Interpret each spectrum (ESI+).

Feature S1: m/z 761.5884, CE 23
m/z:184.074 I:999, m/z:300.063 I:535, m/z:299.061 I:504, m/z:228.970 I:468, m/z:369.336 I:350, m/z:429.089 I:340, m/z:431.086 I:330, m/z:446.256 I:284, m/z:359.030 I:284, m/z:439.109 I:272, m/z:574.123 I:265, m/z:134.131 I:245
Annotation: Ion formula C42H83NO8P+; adduct and structure open. The selected precursor is its M+1 isotope peak. The spectrum may be mixed. Retention time: 22.5 min.

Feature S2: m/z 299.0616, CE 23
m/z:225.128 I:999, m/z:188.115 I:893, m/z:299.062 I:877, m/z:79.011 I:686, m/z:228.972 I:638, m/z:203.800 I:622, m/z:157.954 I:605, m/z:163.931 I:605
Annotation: Best ion formula, uncertain: C20H12OP+. May be an in-source fragment. Much of the strong signal is not assigned to this ion. Retention time: 22.4 min.

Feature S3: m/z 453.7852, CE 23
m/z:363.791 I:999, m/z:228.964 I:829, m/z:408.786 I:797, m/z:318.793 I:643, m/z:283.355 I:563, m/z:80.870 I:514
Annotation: Reads as inorganic or metal-containing ion. Retention time: 22.3 min.

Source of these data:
Source: Homo sapiens
Mass spectrometer: Thermo Orbitrap Exploris 240
Time: 48 hours post infection
Treatment: HCMV infection (TB40/E-GFP)
Strain: HFF-hTERT fibroblasts
Material: cultured fibroblast cells
This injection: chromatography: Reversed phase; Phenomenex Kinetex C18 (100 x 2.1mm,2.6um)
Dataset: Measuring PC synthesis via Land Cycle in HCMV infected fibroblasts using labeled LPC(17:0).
